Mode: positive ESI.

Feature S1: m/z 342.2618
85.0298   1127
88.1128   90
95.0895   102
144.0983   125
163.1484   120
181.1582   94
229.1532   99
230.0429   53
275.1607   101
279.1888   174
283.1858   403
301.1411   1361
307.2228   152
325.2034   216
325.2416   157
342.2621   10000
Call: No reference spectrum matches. No confident formula. Low-mass fragments fit 88.1128 C5H14N+. Retention time: 37 s.

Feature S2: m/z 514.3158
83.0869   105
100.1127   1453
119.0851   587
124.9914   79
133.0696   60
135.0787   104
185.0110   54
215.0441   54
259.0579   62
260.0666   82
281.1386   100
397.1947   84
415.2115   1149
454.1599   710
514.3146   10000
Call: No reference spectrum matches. No confident formula. Low-mass fragments fit 119.0851 C9H11+, 100.1127 C6H14N+. Retention time: 39 s.

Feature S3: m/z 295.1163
77.0390   187
79.0543   443 = C6H7+
81.0685   375
97.0278   399
105.0703   1553 = C8H9+ (loss of C7H10O6)
107.0878   309
123.0800   189
127.0437   480
131.0849   195
133.0644   10000 = C9H9O+ (loss of C6H10O5)
133.1056   197
145.0464   462
149.0228   865 = C8H5O3+ (loss of C7H14O3)
151.0766   905
151.1042   209
162.1024   325
165.1255   219
175.1096   338
177.0962   340
179.1424   171
193.1517   414
201.0488   181
221.1167   253
222.1453   190
229.0934   258
231.2103   259
239.1468   198
249.2141   571
249.2301   303
259.1974   274
259.2155   274
263.1697   207
277.1061   886 = C15H17O5+ (loss of H2O)
277.1511   248
277.2157   5410
295.1170   7656 = C15H19O6+ (precursor)
Call: Ion formula C15H19O6+; adduct and structure open. A better scan would help confirm this. Estimated probability 0.91. Retention time: 37 s.

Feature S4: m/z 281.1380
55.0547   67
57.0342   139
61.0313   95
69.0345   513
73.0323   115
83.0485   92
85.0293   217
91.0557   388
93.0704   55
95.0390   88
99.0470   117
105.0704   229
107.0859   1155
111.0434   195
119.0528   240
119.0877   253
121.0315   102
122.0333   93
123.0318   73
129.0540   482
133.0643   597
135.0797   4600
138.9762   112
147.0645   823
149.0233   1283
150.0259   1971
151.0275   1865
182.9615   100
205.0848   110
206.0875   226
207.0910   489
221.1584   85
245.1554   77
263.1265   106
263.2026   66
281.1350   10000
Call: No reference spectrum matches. No confident formula. Losses from the precursor: C6H10O4 to 135.0797. Low-mass fragments fit 107.0859 C8H11+. Retention time: 30 s.

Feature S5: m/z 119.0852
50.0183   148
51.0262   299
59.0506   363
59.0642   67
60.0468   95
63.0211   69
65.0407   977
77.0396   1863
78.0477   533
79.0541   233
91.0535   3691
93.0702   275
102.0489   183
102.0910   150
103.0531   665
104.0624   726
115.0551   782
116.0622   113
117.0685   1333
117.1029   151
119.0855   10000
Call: Ion formula probably C9H11+. This spectrum alone may not be enough to confirm it. Retention time: 40 s.

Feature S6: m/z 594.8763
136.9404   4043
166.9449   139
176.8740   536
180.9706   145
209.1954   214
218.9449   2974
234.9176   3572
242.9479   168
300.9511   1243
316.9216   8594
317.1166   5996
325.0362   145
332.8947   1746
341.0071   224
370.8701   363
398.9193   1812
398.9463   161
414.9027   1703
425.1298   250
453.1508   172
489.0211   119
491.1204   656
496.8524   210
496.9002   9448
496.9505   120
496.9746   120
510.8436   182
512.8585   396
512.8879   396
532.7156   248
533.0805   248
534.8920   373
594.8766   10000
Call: Reads as inorganic or metal-containing ion. Estimated probability 0.80. Retention time: 29 s.

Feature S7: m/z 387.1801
69.0350   153
77.0396   160
79.0538   170
93.0705   188
103.0536   171
105.0700   8403 = C8H9+
111.0429   100
119.0489   303
121.0643   1201 = C8H9O+
127.0401   112
129.0550   141
147.0635   221
160.8978   87
263.0944   157
265.1072   86
267.1216   505 = C14H19O5+ (loss of C8H8O)
281.1008   499 = C14H17O6+ (loss of C8H10)
305.1011   110
369.1649   200
387.1797   10000 = C22H27O6+ (precursor)
Call: Ion C22H27O6+, likely [M+H]+ of C22H26O6; structure open. Estimated probability 0.90. Retention time: 30 s.
Structure candidates for C22H26O6 [M+H]+, most likely first: Cc1ccc(C2OC3COC(c4ccc(C)cc4)OC3C(C(O)CO)O2)cc1, p=51% | Cc1ccc(C2OCC(C3OC(c4ccc(C)cc4)OC3C(O)CO)O2)cc1, p=5% | Cc1ccc(C2OCC(C(O)C(O)C3COC(c4ccc(C)cc4)O3)O2)cc1, p=4% | none of these, p=40%

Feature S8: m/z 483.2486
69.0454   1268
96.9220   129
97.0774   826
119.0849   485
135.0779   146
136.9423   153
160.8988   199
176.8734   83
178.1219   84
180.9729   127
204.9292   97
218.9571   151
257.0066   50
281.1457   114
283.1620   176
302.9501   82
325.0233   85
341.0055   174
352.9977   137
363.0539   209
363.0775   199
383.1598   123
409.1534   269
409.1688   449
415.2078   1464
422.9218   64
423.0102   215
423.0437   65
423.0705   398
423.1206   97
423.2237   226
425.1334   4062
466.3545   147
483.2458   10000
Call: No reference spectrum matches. No confident formula. Low-mass fragments fit 119.0849 C9H11+, 69.0454 C3H5N2+. Retention time: 33 s.

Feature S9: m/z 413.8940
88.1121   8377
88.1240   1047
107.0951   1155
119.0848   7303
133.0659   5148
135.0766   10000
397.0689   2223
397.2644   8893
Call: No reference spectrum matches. No confident formula. Low-mass fragments fit 119.0848 C9H11+, 88.1121 C5H14N+. Retention time: 38 s.

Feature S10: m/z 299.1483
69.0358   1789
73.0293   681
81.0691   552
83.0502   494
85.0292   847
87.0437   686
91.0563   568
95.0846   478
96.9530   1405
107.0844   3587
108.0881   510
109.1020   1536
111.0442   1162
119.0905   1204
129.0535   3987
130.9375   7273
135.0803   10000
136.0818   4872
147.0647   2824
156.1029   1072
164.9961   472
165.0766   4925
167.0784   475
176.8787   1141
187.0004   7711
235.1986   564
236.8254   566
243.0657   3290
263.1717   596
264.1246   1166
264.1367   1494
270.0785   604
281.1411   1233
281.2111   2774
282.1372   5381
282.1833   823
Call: Ion formula C15H23O6+; adduct and structure open. This ion alone may not settle the call. Retention time: 30 s.

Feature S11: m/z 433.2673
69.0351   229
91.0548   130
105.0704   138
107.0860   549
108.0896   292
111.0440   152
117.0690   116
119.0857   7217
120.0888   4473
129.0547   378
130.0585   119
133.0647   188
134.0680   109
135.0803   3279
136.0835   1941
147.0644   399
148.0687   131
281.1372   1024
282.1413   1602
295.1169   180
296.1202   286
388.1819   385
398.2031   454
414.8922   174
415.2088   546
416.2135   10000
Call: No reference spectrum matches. No confident formula. Low-mass fragments fit 119.0857 C9H11+, 107.0860 C8H11+. Retention time: 32 s.

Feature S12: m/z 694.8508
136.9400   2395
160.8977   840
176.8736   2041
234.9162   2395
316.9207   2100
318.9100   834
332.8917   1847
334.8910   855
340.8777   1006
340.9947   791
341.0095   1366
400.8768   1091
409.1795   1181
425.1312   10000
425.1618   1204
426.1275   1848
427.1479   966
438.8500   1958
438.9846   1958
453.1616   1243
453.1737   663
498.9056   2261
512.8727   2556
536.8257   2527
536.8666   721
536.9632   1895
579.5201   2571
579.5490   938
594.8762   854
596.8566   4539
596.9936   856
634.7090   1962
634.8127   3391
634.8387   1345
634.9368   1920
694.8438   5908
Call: Reads as inorganic or metal-containing ion. Estimated probability 0.65. Retention time: 29 s.

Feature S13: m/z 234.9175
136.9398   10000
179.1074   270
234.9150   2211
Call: Reads as salt cluster ion (C2H6O6PK2+). A better scan would help confirm this. Estimated probability 0.94. Retention time: 29 s.

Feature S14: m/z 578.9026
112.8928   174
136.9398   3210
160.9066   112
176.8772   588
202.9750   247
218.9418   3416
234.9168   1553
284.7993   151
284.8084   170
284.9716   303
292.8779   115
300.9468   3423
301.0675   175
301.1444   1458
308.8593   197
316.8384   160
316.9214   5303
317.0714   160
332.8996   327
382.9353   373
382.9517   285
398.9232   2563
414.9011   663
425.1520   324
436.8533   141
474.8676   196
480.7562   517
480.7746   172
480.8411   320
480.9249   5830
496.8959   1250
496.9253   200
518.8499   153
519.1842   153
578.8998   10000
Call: Reads as inorganic or metal-containing ion. Estimated probability 0.80. Retention time: 28 s.

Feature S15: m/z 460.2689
69.0346   122
91.0545   114
107.0868   323
117.0708   104
119.0856   8188 = C9H11+
129.0540   246
133.0646   203
135.0804   2634 = C9H11O+
147.0643   236
281.1377   1632 = C15H21O5+ (loss of C11H17NO)
295.1171   352
397.2010   331
415.2112   9868 = C24H31O6+ (loss of C2H7N)
443.2062   710
460.2685   10000 = C26H38NO6+ (precursor)
Call: Ion formula probably C26H38NO6+. Estimated probability 0.59. Retention time: 38 s.

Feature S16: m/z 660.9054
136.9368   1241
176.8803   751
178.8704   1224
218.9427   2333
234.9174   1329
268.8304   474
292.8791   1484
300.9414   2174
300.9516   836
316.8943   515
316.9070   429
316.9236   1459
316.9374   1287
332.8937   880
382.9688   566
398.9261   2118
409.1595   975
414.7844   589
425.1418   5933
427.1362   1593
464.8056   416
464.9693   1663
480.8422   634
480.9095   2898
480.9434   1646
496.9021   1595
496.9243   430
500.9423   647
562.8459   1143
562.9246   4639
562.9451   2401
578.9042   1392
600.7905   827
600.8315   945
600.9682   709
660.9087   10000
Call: Reads as inorganic or metal-containing ion. Estimated probability 0.65. Retention time: 29 s.

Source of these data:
Organism or sample type: Mus musculus
Material: sciatic nerve
Treatment: control diet
Time: 16 weeks of age
Strain: C57BL/6
Study: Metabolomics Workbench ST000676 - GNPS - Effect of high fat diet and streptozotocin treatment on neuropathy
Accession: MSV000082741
